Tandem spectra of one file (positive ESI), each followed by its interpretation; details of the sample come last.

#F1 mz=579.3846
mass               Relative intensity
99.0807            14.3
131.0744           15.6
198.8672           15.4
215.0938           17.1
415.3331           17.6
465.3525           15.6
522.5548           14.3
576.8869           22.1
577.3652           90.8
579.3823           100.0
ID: Small ions: 99.0807 C6H11O+. No confident formula. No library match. Observed at 576 s.

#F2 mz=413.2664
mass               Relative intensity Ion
135.1148           4.6
172.0100           7.7
189.0161           32.3               C8H6NaO4+
212.1590           4.6
241.0074           5.5
301.1401           80.9               C16H22NaO4+
302.1430           14.0
319.1472           6.8
411.3432           8.2
413.2655           100.0              precursor
ID: Tentatively Diisooctyl phthalate, CC(C)CCCCCOC(=O)c1ccccc1C(=O)OCCCCCC(C)C or a related isomer (C24H38O4, [M+Na]+). Observed at 592 s.
Candidates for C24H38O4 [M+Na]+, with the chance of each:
0.30 Dioctyl Phthalate, CCCCCCCCOC(=O)c1ccccc1C(=O)OCCCCCCCC
0.14 Diisooctyl phthalate, CC(C)CCCCCOC(=O)c1ccccc1C(=O)OCCCCCC(C)C
0.05 2-O-(2-ethylhexyl) 1-O-octyl benzene-1,2-dicarboxylate, CCCCCCCCOC(=O)c1ccccc1C(=O)OCC(CC)CCCC
0.03 CCCCCCC(C)OC(=O)c1ccccc1C(=O)OC(C)CCCCCC
0.48 something else

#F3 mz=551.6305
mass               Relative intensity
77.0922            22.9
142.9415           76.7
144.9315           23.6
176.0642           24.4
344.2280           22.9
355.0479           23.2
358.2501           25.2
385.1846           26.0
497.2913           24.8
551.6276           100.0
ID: No confident formula. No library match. Observed at 642 s.

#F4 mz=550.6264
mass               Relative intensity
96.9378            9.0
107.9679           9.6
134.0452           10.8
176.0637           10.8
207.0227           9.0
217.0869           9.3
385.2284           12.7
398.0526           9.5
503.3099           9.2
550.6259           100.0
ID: Tentative composition C38H80N+. This scan alone may not settle the call. Observed at 735 s.

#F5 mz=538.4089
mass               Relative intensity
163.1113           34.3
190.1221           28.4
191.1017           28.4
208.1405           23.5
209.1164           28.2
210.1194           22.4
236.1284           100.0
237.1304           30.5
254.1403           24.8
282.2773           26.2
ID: Tentative composition C31H56NO6+. Observed at 592 s.

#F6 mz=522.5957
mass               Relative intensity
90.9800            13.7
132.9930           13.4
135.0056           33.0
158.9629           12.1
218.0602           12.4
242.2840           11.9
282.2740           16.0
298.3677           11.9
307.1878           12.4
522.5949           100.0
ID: Tentative composition C36H76N+. Much of the strong signal is not assigned to this ion. Observed at 727 s.

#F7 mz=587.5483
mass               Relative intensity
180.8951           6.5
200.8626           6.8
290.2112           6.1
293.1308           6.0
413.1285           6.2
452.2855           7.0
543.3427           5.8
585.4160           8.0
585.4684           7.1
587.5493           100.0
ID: Tentative composition C36H72N2NaO2+. This ion alone may not settle the call. Observed at 653 s.

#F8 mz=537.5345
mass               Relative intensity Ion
160.0708           9.4
202.9528           12.4
281.2961           46.7               C18H37N2+
282.2799           100.0              C18H36NO+
283.2817           57.3
284.3419           9.7
299.3047           31.2               C18H39N2O+
303.3294           9.8
371.1654           10.9
535.3917           10.2
ID: Ion C34H69N2O2+, likely [M+H]+ of C34H68N2O2; structure open. Likely class: Fatty Acyls. Observed at 650 s.
Candidates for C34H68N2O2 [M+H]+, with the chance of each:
0.32 N-[2-(hexadecanoylamino)ethyl]hexadecanamide, CCCCCCCCCCCCCCCC(=O)NCCNC(=O)CCCCCCCCCCCCCCC
0.06 2-hexyl-N-[2-(2-hexyldecanoylamino)ethyl]decanamide, CCCCCCCCC(CCCCCC)C(=O)NCCNC(=O)C(CCCCCC)CCCCCCCC
0.62 something else

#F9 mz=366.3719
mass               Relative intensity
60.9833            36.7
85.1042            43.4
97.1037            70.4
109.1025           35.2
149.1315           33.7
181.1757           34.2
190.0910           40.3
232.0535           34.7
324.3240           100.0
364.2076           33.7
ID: Tentative composition C24H48NO+. This scan alone may not settle the call. Much of the strong signal is not assigned to this ion. Observed at 648 s.

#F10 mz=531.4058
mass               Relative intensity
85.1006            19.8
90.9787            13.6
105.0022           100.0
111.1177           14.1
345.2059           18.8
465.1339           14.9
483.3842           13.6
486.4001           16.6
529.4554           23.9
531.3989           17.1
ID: Tentative composition C30H59O5S+. Much of the strong signal is not assigned to this ion. Observed at 664 s.

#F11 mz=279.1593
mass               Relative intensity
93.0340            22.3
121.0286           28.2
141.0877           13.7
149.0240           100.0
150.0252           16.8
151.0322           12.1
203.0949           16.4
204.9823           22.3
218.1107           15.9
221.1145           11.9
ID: Ion C16H23O4+, likely [M+H]+ of C16H22O4; structure open. Much of the strong signal is not assigned to this ion. Observed at 594 s.

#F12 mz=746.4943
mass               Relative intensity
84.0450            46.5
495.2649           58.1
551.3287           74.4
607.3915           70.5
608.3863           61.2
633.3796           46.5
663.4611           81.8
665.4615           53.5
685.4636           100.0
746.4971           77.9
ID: Small ions: 84.0450 C4H6NO+. No confident formula. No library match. Observed at 607 s.

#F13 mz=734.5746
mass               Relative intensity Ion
121.1009           15.2               C9H13+
272.2547           22.1
282.2804           35.7               C18H36NO+
283.2849           14.8
300.2873           21.1
314.2729           12.2
554.5139           100.0              C34H68NO4+
555.5161           44.9
572.5264           39.1               C34H70NO5+
573.5282           36.5
ID: Ion C40H80NO10+, likely [M+H]+ of C40H79NO10; structure open. Likely class: Sphingolipids. Observed at 616 s.

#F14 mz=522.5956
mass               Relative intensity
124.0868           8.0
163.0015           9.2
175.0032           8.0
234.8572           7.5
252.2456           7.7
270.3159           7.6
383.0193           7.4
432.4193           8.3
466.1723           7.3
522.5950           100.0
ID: Tentative composition C36H76N+. Observed at 675 s.

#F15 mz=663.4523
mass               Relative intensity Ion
439.2031           27.2               C26H32O4P+
440.2068           17.4
495.2643           100.0              C30H40O4P+
496.2691           31.9
551.3264           88.7               C34H48O4P+
552.3286           38.6
553.3391           14.0
607.3910           28.9               C38H56O4P+
608.3918           29.7
663.4568           26.1               precursor
ID: Likely Tris(2,4-di-tert-butylphenyl)phosphate, CC(C)(C)c1ccc(OP(=O)(Oc2ccc(C(C)(C)C)cc2C(C)(C)C)Oc2ccc(C(C)(C)C)cc2C(C)(C)C)c(C(C)(C)C)c1 (C42H63O4P, [M+H]+). Likely class: Organic phosphoric acids and derivatives. Observed at 597 s.
Candidates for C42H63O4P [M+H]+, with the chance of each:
0.81 Tris(2,4-di-tert-butylphenyl)phosphate, CC(C)(C)c1ccc(OP(=O)(Oc2ccc(C(C)(C)C)cc2C(C)(C)C)Oc2ccc(C(C)(C)C)cc2C(C)(C)C)c(C(C)(C)C)c1
0.19 something else

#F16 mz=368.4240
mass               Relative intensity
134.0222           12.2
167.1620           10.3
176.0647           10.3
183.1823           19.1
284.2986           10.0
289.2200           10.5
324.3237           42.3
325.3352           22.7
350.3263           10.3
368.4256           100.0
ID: Tentative composition C25H54N+. Much of the strong signal is not assigned to this ion. Observed at 646 s.

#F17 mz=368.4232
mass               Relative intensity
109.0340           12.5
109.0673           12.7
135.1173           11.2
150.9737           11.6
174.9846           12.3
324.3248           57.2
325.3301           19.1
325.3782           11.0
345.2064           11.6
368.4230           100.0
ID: Small ions: 135.1173 C10H15+. No confident formula. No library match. Observed at 533 s.

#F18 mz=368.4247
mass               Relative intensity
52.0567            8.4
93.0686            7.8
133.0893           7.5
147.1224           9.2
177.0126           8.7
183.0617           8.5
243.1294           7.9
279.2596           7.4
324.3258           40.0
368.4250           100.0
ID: Tentative composition C25H54N+. Observed at 726 s.

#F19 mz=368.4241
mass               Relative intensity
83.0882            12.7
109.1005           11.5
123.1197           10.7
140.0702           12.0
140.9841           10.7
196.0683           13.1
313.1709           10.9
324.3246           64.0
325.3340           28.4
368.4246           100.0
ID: Tentative composition C25H54N+. Much of the strong signal is not assigned to this ion. Observed at 566 s.

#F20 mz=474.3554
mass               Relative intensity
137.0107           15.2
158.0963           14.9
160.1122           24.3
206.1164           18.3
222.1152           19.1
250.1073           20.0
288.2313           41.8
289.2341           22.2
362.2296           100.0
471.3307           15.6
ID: Tentative composition C29H48NO4+. This scan alone may not settle the call. Observed at 627 s.

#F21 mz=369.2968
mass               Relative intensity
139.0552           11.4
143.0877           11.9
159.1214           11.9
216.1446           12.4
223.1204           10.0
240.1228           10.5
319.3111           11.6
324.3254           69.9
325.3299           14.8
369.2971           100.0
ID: Small ions: 139.0552 C11H7+. No confident formula. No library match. Observed at 523 s.

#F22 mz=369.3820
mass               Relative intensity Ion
124.0888           100.0
125.0914           13.4
148.0877           29.5
165.1158           11.9
208.9402           11.9
230.1405           11.7
268.2641           20.5               C17H34NO+
313.1754           23.1
324.3253           40.6               C21H42NO+
369.3852           17.5               precursor
ID: Tentative composition C23H49N2O+. This scan alone may not settle the call. Observed at 800 s.
Candidates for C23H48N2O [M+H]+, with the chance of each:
0.23 Stearamidopropyl dimethylamine, CCCCCCCCCCCCCCCCCC(=O)NCCCN(C)C
0.08 N-[3-(dimethylamino)propyl]-16-methylheptadecanamide, CC(C)CCCCCCCCCCCCCCC(=O)NCCCN(C)C
0.69 something else

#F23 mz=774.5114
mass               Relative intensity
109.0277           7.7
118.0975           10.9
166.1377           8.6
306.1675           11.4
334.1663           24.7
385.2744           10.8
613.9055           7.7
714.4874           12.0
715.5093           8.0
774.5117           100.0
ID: Small ions: 118.0975 C4H12N3O+. No confident formula. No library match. Observed at 615 s.

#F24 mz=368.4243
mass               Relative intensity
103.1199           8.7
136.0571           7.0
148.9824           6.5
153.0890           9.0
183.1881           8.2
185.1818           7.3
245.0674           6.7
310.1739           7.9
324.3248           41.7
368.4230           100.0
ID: Tentative composition C25H54N+. Observed at 757 s.

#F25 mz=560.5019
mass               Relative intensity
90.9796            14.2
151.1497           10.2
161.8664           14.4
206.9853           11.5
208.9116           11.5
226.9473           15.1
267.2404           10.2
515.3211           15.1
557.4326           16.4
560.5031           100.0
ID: The ion is C34H67NNaO3+. This ion alone may not settle the call. Observed at 768 s.

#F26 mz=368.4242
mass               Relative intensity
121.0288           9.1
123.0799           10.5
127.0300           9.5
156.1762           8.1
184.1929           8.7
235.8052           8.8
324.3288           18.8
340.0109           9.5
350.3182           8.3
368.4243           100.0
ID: Tentative composition C25H54N+. Observed at 597 s.

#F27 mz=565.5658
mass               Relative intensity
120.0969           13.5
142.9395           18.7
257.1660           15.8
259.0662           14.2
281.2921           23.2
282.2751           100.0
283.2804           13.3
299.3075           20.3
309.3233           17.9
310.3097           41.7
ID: Tentative composition C36H73N2O2+. Much of the strong signal is not assigned to this ion. Observed at 650 s.

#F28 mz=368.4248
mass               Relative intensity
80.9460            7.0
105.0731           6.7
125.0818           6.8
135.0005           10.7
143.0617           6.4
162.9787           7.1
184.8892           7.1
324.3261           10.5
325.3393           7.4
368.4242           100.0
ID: Tentative composition C25H54N+. Observed at 693 s.

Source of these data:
Organism: Mus musculus
Instrument: maXis
Study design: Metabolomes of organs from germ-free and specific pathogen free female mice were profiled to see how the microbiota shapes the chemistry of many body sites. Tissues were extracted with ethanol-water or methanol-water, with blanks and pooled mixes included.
This injection: extract: ethanol-water (9:1); method: extraction ethanol-water (9:1); C18 positive ESI; sex: female; health: healthy; genotype: germ free
Project: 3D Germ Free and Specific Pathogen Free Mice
Tags: mouse
